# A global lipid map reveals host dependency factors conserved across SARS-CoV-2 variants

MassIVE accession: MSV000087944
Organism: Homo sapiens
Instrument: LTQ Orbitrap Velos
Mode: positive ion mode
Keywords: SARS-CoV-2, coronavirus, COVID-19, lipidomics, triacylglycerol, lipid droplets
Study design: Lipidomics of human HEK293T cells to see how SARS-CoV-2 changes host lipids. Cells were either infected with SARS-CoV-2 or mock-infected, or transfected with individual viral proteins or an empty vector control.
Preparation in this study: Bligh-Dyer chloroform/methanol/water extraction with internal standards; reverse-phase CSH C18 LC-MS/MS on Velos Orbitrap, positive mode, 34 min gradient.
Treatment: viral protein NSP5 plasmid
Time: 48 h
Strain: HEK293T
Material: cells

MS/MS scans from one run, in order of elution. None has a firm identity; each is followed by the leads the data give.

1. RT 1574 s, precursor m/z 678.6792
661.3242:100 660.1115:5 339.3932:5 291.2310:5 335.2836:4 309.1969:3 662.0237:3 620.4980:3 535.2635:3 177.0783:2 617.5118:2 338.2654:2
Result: Best ion formula, uncertain: C44H88NO3+. This scan alone may not settle the call. Some main peaks are unassigned, so the spectrum may be mixed.

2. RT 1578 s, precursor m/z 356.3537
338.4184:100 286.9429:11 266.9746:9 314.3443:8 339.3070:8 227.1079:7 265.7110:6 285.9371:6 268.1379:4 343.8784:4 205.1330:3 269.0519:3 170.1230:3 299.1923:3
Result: The ion is C22H46NO2+. Some main peaks are unassigned, so the spectrum may be mixed.

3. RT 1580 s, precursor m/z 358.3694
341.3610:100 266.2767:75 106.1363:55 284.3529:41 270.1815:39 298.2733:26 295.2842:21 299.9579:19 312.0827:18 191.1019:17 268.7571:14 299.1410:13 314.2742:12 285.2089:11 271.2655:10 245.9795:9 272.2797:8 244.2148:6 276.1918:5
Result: Best ion formula, uncertain: C22H48NO2+. Some main peaks are unassigned, so the spectrum may be mixed.

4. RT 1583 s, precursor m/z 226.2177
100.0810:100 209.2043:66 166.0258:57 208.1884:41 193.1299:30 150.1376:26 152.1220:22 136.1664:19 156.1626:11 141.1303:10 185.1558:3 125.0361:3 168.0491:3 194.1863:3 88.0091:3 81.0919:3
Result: Best ion formula, uncertain: C14H28NO+. This scan alone may not settle the call. Some main peaks are unassigned, so the spectrum may be mixed.

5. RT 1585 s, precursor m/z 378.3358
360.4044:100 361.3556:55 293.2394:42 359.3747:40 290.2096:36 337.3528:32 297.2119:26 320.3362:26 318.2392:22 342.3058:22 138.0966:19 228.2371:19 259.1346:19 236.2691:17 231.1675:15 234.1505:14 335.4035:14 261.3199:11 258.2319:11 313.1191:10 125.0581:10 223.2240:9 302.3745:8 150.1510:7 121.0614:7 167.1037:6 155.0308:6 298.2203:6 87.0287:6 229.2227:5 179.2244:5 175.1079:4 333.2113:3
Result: The ion is C22H45NNaO2+. Another ion of the same compound would help confirm this. Some main peaks are unassigned, so the spectrum may be mixed.

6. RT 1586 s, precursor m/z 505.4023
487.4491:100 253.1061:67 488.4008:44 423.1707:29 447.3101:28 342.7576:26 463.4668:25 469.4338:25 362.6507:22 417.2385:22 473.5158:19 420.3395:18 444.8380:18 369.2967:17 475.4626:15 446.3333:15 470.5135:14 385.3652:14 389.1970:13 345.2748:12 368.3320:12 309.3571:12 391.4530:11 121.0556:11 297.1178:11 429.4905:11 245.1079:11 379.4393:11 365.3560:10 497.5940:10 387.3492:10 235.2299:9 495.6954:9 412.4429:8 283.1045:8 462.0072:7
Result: Best ion formula, uncertain: C30H53N2O4+. This scan alone may not settle the call. Some main peaks are unassigned, so the spectrum may be mixed.

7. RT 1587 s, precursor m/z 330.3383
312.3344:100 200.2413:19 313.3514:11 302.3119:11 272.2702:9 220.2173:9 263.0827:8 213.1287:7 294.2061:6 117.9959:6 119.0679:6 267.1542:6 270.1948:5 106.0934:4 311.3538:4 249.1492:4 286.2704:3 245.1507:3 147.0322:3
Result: Best ion formula, uncertain: C20H44NO2+. This scan alone may not settle the call. Some main peaks are unassigned, so the spectrum may be mixed.

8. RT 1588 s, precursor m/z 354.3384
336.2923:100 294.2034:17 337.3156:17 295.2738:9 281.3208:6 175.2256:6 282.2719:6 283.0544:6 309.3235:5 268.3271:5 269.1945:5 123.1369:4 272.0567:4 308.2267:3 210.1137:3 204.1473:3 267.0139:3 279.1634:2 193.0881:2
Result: Best ion formula, uncertain: C22H44NO2+. Some main peaks are unassigned, so the spectrum may be mixed.

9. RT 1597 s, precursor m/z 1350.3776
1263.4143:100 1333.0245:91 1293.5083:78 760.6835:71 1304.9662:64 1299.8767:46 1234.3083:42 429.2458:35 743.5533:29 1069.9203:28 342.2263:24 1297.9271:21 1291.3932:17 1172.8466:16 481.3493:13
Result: Likely siloxane background ion. This scan alone may not settle the call.

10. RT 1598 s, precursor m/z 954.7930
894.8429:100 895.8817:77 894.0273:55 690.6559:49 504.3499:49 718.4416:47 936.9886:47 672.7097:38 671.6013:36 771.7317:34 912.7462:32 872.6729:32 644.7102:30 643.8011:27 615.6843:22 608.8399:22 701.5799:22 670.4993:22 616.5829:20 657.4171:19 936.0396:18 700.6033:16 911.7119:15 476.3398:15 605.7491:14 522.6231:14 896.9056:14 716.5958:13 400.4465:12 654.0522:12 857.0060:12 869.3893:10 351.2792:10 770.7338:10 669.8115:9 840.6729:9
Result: Best ion formula, uncertain: C56H109NO8P+. Another ion of the same compound would help confirm this.

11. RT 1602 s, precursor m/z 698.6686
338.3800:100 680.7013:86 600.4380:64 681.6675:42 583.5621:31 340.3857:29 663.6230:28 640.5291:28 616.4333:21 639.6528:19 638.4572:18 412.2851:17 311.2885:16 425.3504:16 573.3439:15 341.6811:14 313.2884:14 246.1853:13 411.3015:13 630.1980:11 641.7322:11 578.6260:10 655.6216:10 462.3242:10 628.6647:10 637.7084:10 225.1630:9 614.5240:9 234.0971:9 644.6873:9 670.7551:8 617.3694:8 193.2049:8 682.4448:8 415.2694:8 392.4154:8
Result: Best ion formula, uncertain: C43H88NO5+.

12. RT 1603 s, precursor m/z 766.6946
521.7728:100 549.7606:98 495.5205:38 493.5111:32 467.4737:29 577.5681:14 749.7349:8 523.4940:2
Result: The ion is C47H92NO6+. This scan alone may not settle the call. Some main peaks are unassigned, so the spectrum may be mixed.

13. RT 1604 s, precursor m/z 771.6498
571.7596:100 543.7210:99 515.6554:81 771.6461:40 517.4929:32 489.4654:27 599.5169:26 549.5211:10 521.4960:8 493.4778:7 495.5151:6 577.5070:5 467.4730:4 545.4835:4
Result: The ion is C47H88NaO6+. Another ion of the same compound would help confirm this. Some main peaks are unassigned, so the spectrum may be mixed.

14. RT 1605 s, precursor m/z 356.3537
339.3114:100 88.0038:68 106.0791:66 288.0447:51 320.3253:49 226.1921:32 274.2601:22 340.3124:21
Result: Best ion formula, uncertain: C22H46NO2+.

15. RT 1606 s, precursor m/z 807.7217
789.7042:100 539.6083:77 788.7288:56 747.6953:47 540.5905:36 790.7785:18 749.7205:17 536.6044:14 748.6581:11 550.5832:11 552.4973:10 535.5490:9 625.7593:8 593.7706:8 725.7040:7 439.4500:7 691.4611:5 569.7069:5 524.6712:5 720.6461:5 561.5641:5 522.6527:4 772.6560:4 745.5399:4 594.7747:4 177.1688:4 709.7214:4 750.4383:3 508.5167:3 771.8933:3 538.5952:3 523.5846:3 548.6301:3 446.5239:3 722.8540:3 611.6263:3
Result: Best ion formula, uncertain: C49H95N2O6+. Another ion of the same compound would help confirm this.

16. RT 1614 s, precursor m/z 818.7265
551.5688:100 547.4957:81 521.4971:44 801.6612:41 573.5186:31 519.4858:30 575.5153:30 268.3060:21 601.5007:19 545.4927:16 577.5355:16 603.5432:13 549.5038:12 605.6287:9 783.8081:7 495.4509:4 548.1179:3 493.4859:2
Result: Best ion formula, uncertain: C51H96NO6+.
